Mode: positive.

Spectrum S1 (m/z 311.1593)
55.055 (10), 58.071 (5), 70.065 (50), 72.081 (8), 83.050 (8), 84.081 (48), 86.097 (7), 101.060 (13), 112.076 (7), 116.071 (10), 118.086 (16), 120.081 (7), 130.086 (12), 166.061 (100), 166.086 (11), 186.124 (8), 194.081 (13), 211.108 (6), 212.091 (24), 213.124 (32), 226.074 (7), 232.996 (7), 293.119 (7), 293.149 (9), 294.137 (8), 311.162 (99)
Fragments with one fitting formula: 130.086 C6H12NO2+, 118.086 C5H12NO2+, 101.060 C5H9O2+, 84.081 C5H10N+, 70.065 C4H8N+. RT 0.5 min.

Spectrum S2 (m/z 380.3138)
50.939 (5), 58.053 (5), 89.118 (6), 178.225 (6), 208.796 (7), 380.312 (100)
Ion formula probably C21H43NNaO3+. This ion alone may not settle the call. RT 7.3 min.

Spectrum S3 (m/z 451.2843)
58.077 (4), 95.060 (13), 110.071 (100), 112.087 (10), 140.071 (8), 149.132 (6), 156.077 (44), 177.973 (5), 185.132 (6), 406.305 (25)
Fragments with one fitting formula: 140.071 C7H10NO2+, 112.087 C5H10N3+, 110.071 C5H8N3+, 95.060 C5H7N2+. RT 4.0 min.

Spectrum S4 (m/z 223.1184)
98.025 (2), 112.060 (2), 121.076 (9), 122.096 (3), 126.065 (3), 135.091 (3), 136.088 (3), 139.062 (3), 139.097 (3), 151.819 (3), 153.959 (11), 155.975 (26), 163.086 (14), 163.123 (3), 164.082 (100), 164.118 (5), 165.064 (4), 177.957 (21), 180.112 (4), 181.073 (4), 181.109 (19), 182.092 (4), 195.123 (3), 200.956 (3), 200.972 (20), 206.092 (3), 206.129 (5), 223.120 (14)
Losses from the precursor: C2H2O to 181.109. Ion formula probably C10H15N4O2+. RT 11.7 min.

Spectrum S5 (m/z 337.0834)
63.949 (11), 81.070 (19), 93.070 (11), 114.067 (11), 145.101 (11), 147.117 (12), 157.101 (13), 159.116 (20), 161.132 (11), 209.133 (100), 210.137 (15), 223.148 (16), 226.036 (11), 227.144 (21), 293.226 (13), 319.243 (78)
[M+K]+ of C18H18O4, probably Enterolactone, O=C1OCC(Cc2cccc(O)c2)C1Cc1cccc(O)c1. Class: Furanoid lignans. This ion alone may not settle the call. RT 4.3 min.

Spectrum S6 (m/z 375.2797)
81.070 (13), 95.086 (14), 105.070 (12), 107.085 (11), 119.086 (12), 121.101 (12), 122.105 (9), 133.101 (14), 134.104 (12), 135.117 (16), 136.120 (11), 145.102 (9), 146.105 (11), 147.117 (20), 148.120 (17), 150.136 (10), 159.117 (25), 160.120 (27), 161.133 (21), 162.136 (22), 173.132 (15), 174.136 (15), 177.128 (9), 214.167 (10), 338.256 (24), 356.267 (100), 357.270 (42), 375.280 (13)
Fragments with one fitting formula: 173.132 C13H17+, 161.133 C12H17+, 159.117 C12H15+, 147.117 C11H15+, 135.117 C10H15+. RT 4.5 min.

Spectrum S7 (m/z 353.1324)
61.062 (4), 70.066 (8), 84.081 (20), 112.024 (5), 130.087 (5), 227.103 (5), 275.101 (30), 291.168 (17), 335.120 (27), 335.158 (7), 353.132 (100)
Ion formula probably C14H22N2NaO7+. This ion alone may not settle the call. RT 0.5 min.

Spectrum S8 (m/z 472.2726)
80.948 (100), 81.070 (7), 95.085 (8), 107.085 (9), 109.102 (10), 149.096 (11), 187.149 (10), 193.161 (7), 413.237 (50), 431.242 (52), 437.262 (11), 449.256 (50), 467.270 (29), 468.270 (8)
Fragments with one fitting formula: 149.096 C10H13O+, 109.102 C8H13+, 107.085 C8H11+, 95.085 C7H11+, 81.070 C6H9+. RT 5.4 min.

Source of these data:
Source: Rattus
MS platform: Q Exactive
Preparation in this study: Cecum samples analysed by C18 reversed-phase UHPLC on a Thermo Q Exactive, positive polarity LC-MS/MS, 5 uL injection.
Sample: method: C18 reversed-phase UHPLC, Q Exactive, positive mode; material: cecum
Study: SEED - Rat Cecum
Accession: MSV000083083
